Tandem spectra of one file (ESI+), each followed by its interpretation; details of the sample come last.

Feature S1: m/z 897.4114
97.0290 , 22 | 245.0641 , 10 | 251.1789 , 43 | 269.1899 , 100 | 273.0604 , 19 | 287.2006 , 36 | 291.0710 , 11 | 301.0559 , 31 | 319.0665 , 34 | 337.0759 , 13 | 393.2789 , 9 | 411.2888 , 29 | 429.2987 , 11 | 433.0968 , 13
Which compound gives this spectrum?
Low-mass fragments fit 97.0290 C5H5O2+. No confident formula. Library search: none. RT 425 s.

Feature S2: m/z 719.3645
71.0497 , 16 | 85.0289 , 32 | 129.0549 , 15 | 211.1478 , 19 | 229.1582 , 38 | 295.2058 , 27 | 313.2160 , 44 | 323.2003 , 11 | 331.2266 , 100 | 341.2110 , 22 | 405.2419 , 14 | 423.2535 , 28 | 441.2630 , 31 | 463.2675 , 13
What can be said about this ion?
Tentative composition C36H56NaO13+. This scan alone may not settle the call. RT 358 s.
Fragment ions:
- 423.2535 = C27H35O4+
- 405.2419 = C25H34NaO3+
- 341.2110 = C22H29O3+
- 331.2266 = C21H31O3+
- 323.2003 = C22H27O2+
- 313.2160 = C21H29O2+
- 295.2058 = C21H27O+
- 229.1582 = C16H21O+
- 211.1478 = C16H19+
- 129.0549 = C6H9O3+
- 85.0289 = C4H5O2+
- 71.0497 = C4H7O+

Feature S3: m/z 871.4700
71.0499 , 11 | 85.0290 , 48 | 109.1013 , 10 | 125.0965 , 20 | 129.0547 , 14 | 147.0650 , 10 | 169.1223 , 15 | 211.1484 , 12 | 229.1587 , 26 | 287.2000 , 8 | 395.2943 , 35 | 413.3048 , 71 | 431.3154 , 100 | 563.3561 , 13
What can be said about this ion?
Likely formula C44H70O17 ([M+H]+, ion C44H71O17+). Class: Steroids and steroid derivatives. RT 367 s.
Fragment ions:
- 563.3561 = C32H51O8+
- 431.3154 = C27H43O4+
- 413.3048 = C27H41O3+
- 395.2943 = C27H39O2+
- 287.2000 = C19H27O2+
- 229.1587 = C16H21O+
- 211.1484 = C16H19+
- 169.1223 = C10H17O2+
- 147.0650 = C6H11O4+
- 129.0547 = C6H9O3+
- 125.0965 = C8H13O+
- 109.1013 = C8H13+
- 85.0290 = C4H5O2+
- 71.0499 = C4H7O+

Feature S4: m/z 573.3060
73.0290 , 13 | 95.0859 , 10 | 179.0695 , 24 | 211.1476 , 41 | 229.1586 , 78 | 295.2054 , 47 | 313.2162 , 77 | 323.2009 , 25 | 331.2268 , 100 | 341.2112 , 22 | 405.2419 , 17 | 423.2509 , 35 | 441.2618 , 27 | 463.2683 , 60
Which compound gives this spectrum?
Tentative composition C32H45O9+. Another ion of the same compound would help confirm this. RT 359 s.
Fragment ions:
- 463.2683 = C26H39O7+
- 441.2618 = C27H37O5+
- 405.2419 = C27H33O3+
- 341.2112 = C22H29O3+
- 331.2268 = C21H31O3+
- 323.2009 = C22H27O2+
- 313.2162 = C21H29O2+
- 295.2054 = C21H27O+
- 229.1586 = C16H21O+
- 211.1476 = C16H19+
- 179.0695 = C10H11O3+
- 95.0859 = C7H11+
- 73.0290 = C3H5O2+

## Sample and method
Source: Sansevieria cylindrica
Acquired on: Orbitrap Fusion
Material: leaf
Setting: botanical garden, adult live plants
Dataset: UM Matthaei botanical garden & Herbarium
Keywords: Plant peptides
Repository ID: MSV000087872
